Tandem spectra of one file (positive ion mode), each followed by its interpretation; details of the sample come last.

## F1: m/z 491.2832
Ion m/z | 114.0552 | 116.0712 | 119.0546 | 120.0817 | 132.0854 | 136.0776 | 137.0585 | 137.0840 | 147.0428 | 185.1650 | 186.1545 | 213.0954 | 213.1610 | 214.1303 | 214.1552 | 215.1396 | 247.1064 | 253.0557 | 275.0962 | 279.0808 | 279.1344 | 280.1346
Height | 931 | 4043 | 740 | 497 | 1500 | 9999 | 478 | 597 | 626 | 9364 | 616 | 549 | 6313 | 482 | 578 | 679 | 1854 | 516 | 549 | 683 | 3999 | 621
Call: Ion C25H39N4O6+, likely [M+H]+ of C25H38N4O6; structure open. Likely class: Polypeptides. A better scan would help confirm this. Observed at 2.9 min.
Assigned peaks: 114.0552 C5H8NO2+; 116.0712 C5H10NO2+; 120.0817 C8H10N+; 136.0776 C8H10NO+; 137.0840 C6H9N4+; 185.1650 C10H21N2O+; 213.1610 C11H21N2O2+; 214.1552 C10H20N3O2+; 215.1396 C10H19N2O3+; 253.0557 C9H9N4O5+; 279.1344 C14H19N2O4+

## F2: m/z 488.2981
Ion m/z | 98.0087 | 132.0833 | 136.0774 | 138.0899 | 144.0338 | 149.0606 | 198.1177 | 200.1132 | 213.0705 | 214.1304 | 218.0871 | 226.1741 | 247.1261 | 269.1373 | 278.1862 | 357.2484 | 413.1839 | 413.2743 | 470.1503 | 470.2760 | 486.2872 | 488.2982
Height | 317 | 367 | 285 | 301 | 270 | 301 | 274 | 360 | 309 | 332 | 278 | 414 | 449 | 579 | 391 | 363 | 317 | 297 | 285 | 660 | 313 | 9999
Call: The ion is C26H43NNaO6+. A better scan would help confirm this. Observed at 4.0 min.

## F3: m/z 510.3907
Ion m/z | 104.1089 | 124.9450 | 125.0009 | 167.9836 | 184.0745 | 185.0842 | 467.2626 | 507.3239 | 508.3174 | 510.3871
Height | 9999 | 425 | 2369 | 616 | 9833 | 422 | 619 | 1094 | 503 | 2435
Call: Likely the lipid LPC O-18:0 (C26H56NO6P, [M+H]+). Observed at 6.6 min.
Assigned peaks: 104.1089 C5H14NO+; 125.0009 C2H6O4P+; 184.0745 C5H15NO4P+

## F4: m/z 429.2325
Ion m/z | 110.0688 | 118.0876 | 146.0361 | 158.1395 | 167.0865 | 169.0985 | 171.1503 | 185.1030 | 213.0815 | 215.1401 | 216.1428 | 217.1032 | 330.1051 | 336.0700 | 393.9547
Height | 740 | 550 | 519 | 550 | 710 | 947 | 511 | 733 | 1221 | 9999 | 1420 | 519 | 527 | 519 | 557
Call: Ion C19H33N4O7+, likely [M+H]+ of C19H32N4O7; structure open. A better scan would help confirm this. Observed at 1.7 min.
Assigned peaks: 118.0876 C5H12NO2+; 146.0361 C7H4N3O+; 167.0865 C13H11+; 169.0985 C8H13N2O2+; 171.1503 C9H19N2O+; 185.1030 C7H13N4O2+; 215.1401 C10H19N2O3+; 217.1032 C17H13+
Candidates for C19H32N4O7 [M+H]+, with the chance of each: CC(C)C(N)C(=O)NC(CC(=O)O)C(=O)N1CCCC1C(=O)NC(C(=O)O)C(C)C (in silico), p=11%; something else, p=89%

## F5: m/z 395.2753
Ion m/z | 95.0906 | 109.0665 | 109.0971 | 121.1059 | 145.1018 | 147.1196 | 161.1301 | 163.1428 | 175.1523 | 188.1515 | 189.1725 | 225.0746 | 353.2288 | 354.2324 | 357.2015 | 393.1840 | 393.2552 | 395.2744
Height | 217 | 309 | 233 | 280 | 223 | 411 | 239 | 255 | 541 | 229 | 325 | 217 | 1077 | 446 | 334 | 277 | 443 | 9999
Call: Neutral losses: C3H6 to 353.2288. Fragments with one fitting formula: 109.0665 C7H9O+. No confident formula. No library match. Observed at 5.5 min.

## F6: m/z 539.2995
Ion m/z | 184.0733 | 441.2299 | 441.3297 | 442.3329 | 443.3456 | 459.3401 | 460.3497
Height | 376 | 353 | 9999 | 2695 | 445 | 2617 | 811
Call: Best ion formula, uncertain: C27H48NaO7S+. A better scan would help confirm this. Observed at 5.5 min.

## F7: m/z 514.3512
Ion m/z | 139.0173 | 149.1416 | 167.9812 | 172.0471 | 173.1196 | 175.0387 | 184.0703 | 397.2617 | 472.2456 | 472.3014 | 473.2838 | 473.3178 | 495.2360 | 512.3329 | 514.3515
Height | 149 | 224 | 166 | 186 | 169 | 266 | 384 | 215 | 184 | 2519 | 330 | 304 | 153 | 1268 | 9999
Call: Best ion formula, uncertain: C29H49NNaO5+. Another ion of the same compound would help confirm this. Observed at 5.9 min.
Assigned peaks: 173.1196 C9H17O3+; 472.3014 C26H43NNaO5+; 514.3515 C29H49NNaO5+ (precursor)

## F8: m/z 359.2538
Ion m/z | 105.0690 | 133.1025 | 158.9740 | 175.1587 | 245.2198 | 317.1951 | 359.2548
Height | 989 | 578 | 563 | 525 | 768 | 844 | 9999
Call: Best ion formula, uncertain: C21H36NaO3+. A better scan would help confirm this. Observed at 7.5 min.

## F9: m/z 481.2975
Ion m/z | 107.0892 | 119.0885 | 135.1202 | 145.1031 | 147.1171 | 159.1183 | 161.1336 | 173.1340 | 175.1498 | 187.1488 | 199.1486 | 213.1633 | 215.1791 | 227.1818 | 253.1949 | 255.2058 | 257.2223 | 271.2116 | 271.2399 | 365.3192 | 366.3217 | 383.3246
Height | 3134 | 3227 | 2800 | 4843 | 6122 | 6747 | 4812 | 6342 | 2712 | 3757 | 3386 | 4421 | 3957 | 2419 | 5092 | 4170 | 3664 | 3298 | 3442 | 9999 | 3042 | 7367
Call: The ion is C27H45O5S+. Observed at 5.5 min.
Assigned peaks: 119.0885 C6H15S+; 145.1031 C11H13+; 147.1171 C11H15+; 159.1183 C12H15+; 161.1336 C12H17+; 173.1340 C13H17+; 175.1498 C13H19+; 187.1488 C14H19+; 199.1486 C15H19+; 213.1633 C16H21+; 215.1791 C16H23+; 227.1818 C17H23+; 253.1949 C19H25+; 271.2116 C16H31OS+

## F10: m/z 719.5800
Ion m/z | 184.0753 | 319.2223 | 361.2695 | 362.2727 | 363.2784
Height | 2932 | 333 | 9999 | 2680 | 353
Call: A weak lead: PC O-32:1, C40H80NO7P, [M+H]+. What was isolated is the M+1 isotope of that ion. Observed at 7.7 min.

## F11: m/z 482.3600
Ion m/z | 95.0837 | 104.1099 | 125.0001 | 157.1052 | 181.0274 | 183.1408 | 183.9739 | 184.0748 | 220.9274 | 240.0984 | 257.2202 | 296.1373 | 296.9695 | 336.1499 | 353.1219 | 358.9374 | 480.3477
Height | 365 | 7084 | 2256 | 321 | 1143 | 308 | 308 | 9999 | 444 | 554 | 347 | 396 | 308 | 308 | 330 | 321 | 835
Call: Likely the lipid LPC O-16:0 (C24H52NO6P, [M+H]+). Observed at 6.1 min.
Assigned peaks: 125.0001 C2H6O4P+; 181.0274 C5H10O5P+; 184.0748 C5H15NO4P+

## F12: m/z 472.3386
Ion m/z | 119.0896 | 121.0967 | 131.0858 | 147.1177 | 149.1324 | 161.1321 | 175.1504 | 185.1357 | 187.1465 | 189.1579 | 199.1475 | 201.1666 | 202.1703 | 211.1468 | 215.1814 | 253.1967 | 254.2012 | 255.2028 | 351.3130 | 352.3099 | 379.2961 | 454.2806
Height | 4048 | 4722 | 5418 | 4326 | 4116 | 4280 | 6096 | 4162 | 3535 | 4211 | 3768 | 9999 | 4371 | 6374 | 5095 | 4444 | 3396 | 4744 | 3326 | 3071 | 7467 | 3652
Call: Best ion formula, uncertain: C29H46NO4+. A better scan would help confirm this. Observed at 5.7 min.

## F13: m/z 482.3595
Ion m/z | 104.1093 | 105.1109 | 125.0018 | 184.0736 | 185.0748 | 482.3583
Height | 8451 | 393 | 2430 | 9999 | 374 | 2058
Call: Likely the lipid LPC O-16:0 (C24H52NO6P, [M+H]+). Observed at 6.0 min.
Assigned peaks: 125.0018 C2H6O4P+; 184.0736 C5H15NO4P+; 482.3583 C24H53NO6P+ (precursor)

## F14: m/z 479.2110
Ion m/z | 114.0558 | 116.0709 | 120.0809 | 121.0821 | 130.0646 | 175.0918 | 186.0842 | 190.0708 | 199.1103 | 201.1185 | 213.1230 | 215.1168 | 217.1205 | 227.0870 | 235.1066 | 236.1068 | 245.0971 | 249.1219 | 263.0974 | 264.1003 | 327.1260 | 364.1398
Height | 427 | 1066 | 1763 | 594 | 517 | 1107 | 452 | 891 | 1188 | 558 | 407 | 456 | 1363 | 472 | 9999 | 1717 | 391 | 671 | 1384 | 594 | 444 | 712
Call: Ion C22H31N4O8+, likely [M+H]+ of C22H30N4O8; structure open. Likely class: Polypeptides. A better scan would help confirm this. Observed at 2.6 min.
Assigned peaks: 114.0558 C5H8NO2+; 116.0709 C5H10NO2+; 120.0809 C8H10N+; 130.0646 C9H8N+; 199.1103 C9H15N2O3+; 213.1230 C10H17N2O3+; 217.1205 C9H17N2O4+; 249.1219 C8H17N4O5+; 327.1260 C19H19O5+; 364.1398 C18H22NO7+
Candidates for C22H30N4O8 [M+H]+, with the chance of each: CC(O)C(NC(=O)C(Cc1ccccc1)NC(=O)C(N)CC(=O)O)C(=O)N1CCCC1C(=O)O (in silico), p=17%; something else, p=83%

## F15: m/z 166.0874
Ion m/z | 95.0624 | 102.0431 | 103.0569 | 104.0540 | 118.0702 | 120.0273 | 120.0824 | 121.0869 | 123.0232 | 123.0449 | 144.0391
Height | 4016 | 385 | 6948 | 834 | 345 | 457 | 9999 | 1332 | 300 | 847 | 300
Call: Best ion formula, uncertain: C9H12NO2+. A better scan would help confirm this. Much of the strong signal is not assigned to this ion. Observed at 0.3 min.

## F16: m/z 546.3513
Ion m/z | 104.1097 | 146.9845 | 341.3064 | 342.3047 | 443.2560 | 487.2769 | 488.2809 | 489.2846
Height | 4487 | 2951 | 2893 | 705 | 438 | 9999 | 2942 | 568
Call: The ion is C26H54NNaO7P+. Observed at 6.4 min.

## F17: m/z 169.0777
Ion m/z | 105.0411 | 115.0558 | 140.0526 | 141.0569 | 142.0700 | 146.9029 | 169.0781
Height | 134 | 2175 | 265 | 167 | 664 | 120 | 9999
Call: Tentatively Norharman, c1ccc2c(c1)[nH]c1cnccc12 (C11H8N2, [M+H]+). Observed at 2.3 min.
Assigned peaks: 115.0558 C9H7+; 169.0781 C11H9N2+ (precursor)
Candidates for C11H8N2 [M+H]+, with the chance of each: Norharman, c1ccc2c(c1)[nH]c1cnccc12, p=52%; 5-Carboline, c1ccc2c(c1)[nH]c1ccncc12, p=4%; something else, p=44%

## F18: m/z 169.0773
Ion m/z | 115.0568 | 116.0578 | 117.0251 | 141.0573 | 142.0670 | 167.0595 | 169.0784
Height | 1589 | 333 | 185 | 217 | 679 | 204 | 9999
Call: The ion is C11H9N2+. A better scan would help confirm this. Observed at 2.3 min.

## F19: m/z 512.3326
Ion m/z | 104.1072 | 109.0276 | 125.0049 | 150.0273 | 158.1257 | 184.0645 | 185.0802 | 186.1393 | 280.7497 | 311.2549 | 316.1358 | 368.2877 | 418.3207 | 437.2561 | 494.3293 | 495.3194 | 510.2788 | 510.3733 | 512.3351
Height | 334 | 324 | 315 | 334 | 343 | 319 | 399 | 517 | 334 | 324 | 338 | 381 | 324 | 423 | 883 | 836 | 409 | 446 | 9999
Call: Best ion formula, uncertain: C29H47NNaO5+. Another ion of the same compound would help confirm this. Observed at 5.8 min.

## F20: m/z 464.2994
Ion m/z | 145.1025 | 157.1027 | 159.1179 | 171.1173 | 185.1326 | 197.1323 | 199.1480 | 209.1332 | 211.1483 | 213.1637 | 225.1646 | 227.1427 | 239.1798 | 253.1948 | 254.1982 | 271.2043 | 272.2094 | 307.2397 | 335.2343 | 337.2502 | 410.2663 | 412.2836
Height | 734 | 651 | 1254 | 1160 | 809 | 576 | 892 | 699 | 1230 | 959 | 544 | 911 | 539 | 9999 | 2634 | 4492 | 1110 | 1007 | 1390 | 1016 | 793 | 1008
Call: Ion C26H42NO6+, likely [M+H]+ of C26H41NO6; structure open. A better scan would help confirm this. Observed at 4.5 min.
Assigned peaks: 145.1025 C11H13+; 157.1027 C12H13+; 159.1179 C12H15+; 171.1173 C13H15+; 185.1326 C14H17+; 197.1323 C15H17+; 199.1480 C15H19+; 209.1332 C16H17+; 211.1483 C16H19+; 213.1637 C16H21+; 225.1646 C17H21+; 227.1427 C16H19O+; 239.1798 C18H23+; 253.1948 C19H25+
Candidates for C26H41NO6 [M+H]+, with the chance of each: 7-oxo-glycodeoxycholate, CC(CCC(=O)NCC(=O)O)C1CCC2C3C(=O)CC4CC(O)CCC4(C)C3CC(O)C12C, p=44%; something else, p=56%

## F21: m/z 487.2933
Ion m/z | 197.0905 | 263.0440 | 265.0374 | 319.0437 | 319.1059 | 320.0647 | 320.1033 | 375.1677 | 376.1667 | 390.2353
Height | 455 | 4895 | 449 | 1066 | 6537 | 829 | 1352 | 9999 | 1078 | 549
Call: Best ion formula, uncertain: C29H44O4P+. A better scan would help confirm this. Much of the strong signal is not assigned to this ion. Observed at 7.2 min.

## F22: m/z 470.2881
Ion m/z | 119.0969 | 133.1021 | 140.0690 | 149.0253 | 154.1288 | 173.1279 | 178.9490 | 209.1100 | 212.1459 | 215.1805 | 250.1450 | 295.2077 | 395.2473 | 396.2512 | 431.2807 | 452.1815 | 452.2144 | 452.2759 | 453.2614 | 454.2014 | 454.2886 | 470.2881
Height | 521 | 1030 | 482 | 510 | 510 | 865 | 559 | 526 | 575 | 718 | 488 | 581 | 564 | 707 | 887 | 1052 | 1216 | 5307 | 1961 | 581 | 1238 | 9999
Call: Best ion formula, uncertain: C26H41NNaO5+. A better scan would help confirm this. Observed at 5.0 min.
Assigned peaks: 133.1021 C10H13+; 140.0690 C5H11NNaO2+; 149.0253 C8H5O3+; 212.1459 C15H18N+; 215.1805 C16H23+; 396.2512 C23H35NNaO3+; 452.2759 C26H39NNaO4+; 453.2614 C26H38NaO5+; 470.2881 C26H41NNaO5+ (precursor)

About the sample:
Source given for the study: animalia
Mass spectrometer: maXis
Preparation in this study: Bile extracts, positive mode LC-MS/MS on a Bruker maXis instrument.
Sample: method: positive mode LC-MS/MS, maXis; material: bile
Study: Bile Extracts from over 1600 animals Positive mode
